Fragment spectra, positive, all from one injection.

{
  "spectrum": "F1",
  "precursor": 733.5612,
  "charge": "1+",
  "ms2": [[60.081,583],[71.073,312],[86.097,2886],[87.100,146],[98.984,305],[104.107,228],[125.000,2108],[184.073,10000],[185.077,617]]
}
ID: By mass alone: 86.097 C5H12N+, 60.081 C3H10N+. tR 242 s.

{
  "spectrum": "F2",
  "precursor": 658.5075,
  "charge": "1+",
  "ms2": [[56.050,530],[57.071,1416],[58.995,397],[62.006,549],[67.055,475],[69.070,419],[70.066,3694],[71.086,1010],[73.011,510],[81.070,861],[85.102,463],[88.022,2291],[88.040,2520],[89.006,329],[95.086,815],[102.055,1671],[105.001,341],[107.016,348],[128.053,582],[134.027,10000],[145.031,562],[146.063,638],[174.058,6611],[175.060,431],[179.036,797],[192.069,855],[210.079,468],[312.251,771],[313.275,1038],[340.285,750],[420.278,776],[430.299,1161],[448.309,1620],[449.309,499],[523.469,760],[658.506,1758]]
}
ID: Candidate ion formulas, none certain: C37H72NO6S+, score 0.84. Assuming C37H72NO6S+: fragments: 448.309 C23H46NO5S+, 430.299 C23H44NO4S+, 420.278 C21H42NO5S+, 340.285 C20H38NO3+, 313.275 C19H37O3+, 210.079 C7H16NO4S+, 192.069 C7H14NO3S+, 174.058 C7H12NO2S+, 146.063 C6H12NOS+, 145.031 C6H9O2S+, 134.027 C4H8NO2S+, 128.053 C6H10NS+, 102.055 C4H8NO2+, 95.086 C7H11+, 88.040 C3H6NO2+, 88.022 C3H6NS+, 85.102 C6H13+, 81.070 C6H9+, 73.011 C3H5S+, 71.086 C5H11+, 70.066 C4H8N+, 69.070 C5H9+, 67.055 C5H7+, 62.006 CH4NS+, 57.071 C4H9+, 56.050 C3H6N+. tR 243 s.

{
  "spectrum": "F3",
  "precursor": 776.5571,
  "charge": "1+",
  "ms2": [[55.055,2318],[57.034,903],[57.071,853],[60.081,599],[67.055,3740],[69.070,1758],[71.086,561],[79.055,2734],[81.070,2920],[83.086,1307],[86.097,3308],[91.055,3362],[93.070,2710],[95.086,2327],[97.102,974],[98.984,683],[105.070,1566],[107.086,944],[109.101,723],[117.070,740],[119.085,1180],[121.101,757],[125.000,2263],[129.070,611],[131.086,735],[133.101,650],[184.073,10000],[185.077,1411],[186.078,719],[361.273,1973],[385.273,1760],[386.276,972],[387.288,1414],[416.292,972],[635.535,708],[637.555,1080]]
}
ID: Tentative composition C45H79NO7P+. tR 243 s.
Assigned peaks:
637.555: C43H73O3+ (C2H6NO4P lost)
416.292: C22H43NO4P+
361.273: C23H37O3+
184.073: C5H15NO4P+
133.101: C10H13+
131.086: C10H11+
129.070: C10H9+
125.000: C2H6O4P+
121.101: C9H13+
119.085: C9H11+
117.070: C9H9+
109.101: C8H13+
107.086: C8H11+
105.070: C8H9+
98.984: H4O4P+
97.102: C7H13+
95.086: C7H11+
93.070: C7H9+
91.055: C7H7+
86.097: C5H12N+
83.086: C6H11+
81.070: C6H9+
79.055: C6H7+
71.086: C5H11+
69.070: C5H9+
67.055: C5H7+
60.081: C3H10N+
57.071: C4H9+
57.034: C3H5O+
55.055: C4H7+

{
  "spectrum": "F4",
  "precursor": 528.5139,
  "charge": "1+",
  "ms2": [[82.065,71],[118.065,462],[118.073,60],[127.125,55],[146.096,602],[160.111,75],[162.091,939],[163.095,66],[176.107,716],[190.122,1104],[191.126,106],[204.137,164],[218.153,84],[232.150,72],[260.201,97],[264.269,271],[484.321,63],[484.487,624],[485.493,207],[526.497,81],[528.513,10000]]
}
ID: A weak lead: Cer 36:2;O2, C36H69NO3, [M+H-2H2O]+. Another ion of the same compound would help confirm this. tR 245 s.
Assigned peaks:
528.513: C36H66NO+ (precursor)
484.487: C34H62N+ (C2H4O lost)
264.269: C18H34N+
260.201: C17H26NO+
190.122: C12H16NO+
176.107: C11H14NO+
162.091: C10H12NO+
160.111: C11H14N+
146.096: C10H12N+
118.065: C8H8N+
82.065: C5H8N+

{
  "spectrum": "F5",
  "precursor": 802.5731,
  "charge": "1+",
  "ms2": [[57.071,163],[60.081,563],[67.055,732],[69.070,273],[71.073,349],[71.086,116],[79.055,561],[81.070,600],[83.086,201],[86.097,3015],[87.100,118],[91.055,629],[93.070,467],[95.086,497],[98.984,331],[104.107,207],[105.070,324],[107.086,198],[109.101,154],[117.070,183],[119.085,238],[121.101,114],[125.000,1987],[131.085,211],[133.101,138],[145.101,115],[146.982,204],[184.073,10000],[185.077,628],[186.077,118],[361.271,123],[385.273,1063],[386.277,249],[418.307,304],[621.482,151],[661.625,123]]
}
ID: By mass alone: 91.055 C7H7+, 86.097 C5H12N+, 81.070 C6H9+, 79.055 C6H7+, 67.055 C5H7+, 60.081 C3H10N+. tR 250 s.

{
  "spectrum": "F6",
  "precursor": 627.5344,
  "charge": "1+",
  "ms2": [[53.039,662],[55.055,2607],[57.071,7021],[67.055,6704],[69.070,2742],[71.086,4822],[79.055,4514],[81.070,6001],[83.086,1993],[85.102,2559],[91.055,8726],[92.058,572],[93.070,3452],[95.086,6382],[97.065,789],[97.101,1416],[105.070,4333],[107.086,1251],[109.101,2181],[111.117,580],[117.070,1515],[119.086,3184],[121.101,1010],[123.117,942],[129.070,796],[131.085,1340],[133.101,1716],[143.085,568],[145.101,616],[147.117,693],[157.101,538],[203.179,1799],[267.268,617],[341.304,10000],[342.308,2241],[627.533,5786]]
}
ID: Tentative composition C41H71O4+. tR 251 s.
Assigned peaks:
627.533: C41H71O4+ (precursor)
341.304: C21H41O3+
267.268: C18H35O+
203.179: C15H23+
157.101: C12H13+
147.117: C11H15+
145.101: C11H13+
143.085: C11H11+
133.101: C10H13+
131.085: C10H11+
129.070: C10H9+
123.117: C9H15+
121.101: C9H13+
119.086: C9H11+
117.070: C9H9+
111.117: C8H15+
109.101: C8H13+
107.086: C8H11+
105.070: C8H9+
97.101: C7H13+
97.065: C6H9O+
95.086: C7H11+
93.070: C7H9+
91.055: C7H7+
85.102: C6H13+
83.086: C6H11+
81.070: C6H9+
79.055: C6H7+
71.086: C5H11+
69.070: C5H9+
67.055: C5H7+
57.071: C4H9+
55.055: C4H7+
53.039: C4H5+

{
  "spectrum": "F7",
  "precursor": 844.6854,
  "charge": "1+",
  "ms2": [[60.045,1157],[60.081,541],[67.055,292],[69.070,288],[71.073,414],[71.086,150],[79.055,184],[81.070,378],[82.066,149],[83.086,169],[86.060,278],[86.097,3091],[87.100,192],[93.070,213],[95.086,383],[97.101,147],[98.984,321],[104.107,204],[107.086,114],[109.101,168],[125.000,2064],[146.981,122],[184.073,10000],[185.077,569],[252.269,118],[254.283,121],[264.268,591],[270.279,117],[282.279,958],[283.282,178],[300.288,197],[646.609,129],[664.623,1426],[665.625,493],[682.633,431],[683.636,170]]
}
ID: Losses from the precursor: C6H12O6 to 664.623. By mass alone: 86.097 C5H12N+, 60.081 C3H10N+, 60.045 C2H6NO+. tR 253 s.

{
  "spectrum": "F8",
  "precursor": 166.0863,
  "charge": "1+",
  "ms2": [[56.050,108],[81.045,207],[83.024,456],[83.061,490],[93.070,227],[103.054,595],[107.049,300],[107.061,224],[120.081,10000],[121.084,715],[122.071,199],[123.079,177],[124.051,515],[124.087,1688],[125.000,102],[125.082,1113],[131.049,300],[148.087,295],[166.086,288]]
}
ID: Likely Phenylalanine, NC(Cc1ccccc1)C(=O)O (C9H11NO2, [M+H]+). Likely class: Carboxylic acids and derivatives. tR 253 s.
Candidates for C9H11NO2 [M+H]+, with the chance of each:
Phenylalanine, NC(Cc1ccccc1)C(=O)O 0.89
none of these 0.11
Assigned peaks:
166.086: C9H12NO2+ (precursor)
120.081: C8H10N+ phenylalanine immonium
103.054: C8H7+ (CH5NO2 lost)

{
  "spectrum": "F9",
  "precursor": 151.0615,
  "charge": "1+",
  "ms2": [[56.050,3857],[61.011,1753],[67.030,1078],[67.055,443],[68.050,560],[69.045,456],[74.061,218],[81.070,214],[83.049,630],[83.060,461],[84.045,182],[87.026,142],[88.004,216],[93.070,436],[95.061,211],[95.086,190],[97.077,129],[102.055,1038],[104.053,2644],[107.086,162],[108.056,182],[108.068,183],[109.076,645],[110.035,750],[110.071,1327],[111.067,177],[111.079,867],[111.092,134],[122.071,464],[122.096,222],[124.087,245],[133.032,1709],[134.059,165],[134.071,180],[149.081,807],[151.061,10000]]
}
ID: Tentative composition C6H7N4O+. tR 253 s.

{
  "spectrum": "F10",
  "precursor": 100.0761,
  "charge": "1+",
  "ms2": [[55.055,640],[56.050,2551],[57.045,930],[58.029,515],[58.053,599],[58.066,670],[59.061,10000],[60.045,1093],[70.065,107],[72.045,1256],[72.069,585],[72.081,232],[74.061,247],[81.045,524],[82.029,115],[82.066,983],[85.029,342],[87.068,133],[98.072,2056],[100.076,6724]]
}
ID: Ion formula C5H10NO+; adduct and structure open. tR 254 s.

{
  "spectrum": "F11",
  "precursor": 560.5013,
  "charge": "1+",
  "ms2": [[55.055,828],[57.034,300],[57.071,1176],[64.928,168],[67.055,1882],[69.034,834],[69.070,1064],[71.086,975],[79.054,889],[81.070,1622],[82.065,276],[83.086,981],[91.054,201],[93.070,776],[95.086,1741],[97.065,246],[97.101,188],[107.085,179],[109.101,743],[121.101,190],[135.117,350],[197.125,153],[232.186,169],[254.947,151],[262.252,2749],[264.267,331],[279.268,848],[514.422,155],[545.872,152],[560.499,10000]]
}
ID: Likely formula C34H67NO3 ([M+Na]+, ion C34H67NNaO3+). tR 256 s.
Assigned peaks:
560.499: C34H67NNaO3+ (precursor)
279.268: C19H35O+
264.267: C16H35NNa+
262.252: C16H33NNa+
135.117: C10H15+
121.101: C9H13+
109.101: C8H13+
107.085: C8H11+
97.101: C7H13+
97.065: C6H9O+
95.086: C7H11+
93.070: C7H9+
91.054: C7H7+
83.086: C6H11+
82.065: C5H8N+
81.070: C6H9+
79.054: C6H7+
71.086: C5H11+
69.070: C5H9+
69.034: C4H5O+
67.055: C5H7+
57.071: C4H9+
57.034: C3H5O+
55.055: C4H7+

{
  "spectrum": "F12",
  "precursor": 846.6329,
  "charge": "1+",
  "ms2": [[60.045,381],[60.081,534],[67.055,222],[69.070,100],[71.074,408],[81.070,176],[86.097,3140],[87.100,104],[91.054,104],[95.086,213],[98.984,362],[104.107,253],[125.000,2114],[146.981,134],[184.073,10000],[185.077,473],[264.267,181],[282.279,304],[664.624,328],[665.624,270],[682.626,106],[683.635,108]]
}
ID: Tentative composition C48H90NNaO7P+. Likely class: Glycerophospholipids. Another ion of the same compound would help confirm this. tR 258 s.
Assigned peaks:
86.097: C5H12N+
60.081: C3H10N+

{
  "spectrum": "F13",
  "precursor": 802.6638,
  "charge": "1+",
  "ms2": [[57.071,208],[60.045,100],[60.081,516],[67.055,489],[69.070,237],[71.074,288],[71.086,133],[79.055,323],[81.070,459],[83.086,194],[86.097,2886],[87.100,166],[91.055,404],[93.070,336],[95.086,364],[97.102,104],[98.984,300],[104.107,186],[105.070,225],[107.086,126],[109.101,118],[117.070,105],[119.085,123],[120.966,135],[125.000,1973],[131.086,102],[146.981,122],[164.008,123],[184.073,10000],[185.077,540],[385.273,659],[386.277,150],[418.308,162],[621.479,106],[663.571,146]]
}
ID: By mass alone: 86.097 C5H12N+, 60.081 C3H10N+. tR 258 s.

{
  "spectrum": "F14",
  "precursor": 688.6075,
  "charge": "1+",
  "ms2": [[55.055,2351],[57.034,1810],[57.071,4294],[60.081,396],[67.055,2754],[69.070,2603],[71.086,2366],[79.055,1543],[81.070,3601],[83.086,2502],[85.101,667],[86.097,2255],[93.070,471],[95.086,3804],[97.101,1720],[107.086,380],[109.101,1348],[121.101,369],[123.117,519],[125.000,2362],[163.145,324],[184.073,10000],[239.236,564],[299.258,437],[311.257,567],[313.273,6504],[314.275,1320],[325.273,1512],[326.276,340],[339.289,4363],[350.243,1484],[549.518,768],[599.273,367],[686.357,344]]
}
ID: By mass alone: 123.117 C9H15+, 109.101 C8H13+, 97.101 C7H13+, 95.086 C7H11+, 86.097 C5H12N+, 85.101 C6H13+, 83.086 C6H11+, 81.070 C6H9+, 79.055 C6H7+, 71.086 C5H11+, 69.070 C5H9+, 67.055 C5H7+, 57.071 C4H9+, 57.034 C3H5O+, 55.055 C4H7+. tR 259 s.

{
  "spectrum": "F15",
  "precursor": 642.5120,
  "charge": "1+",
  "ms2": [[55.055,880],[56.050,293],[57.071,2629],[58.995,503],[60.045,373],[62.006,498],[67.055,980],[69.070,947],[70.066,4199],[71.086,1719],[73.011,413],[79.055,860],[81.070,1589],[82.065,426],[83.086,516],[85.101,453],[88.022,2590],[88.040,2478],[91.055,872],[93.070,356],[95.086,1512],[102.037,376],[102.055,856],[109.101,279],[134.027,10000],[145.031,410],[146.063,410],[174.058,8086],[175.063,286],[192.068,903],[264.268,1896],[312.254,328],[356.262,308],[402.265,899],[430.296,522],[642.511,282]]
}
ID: By mass alone: 102.055 C4H8NO2+, 95.086 C7H11+, 91.055 C7H7+, 88.040 C3H6NO2+, 83.086 C6H11+, 81.070 C6H9+, 79.055 C6H7+, 71.086 C5H11+, 70.066 C4H8N+, 69.070 C5H9+, 67.055 C5H7+, 57.071 C4H9+, 55.055 C4H7+. Often a marker: 70.066 (proline immonium); isomers are possible. tR 259 s.

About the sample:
Source: Mus musculus
MS platform: Q Exactive Plus
Preparation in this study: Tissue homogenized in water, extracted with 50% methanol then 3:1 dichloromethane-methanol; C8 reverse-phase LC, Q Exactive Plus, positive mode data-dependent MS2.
Sample metadata: material: large intestine tissue; health: acute Chagas disease (T. cruzi infected); intestine segment position: A; time: 10 days of treatment; treatment: carnitine
Data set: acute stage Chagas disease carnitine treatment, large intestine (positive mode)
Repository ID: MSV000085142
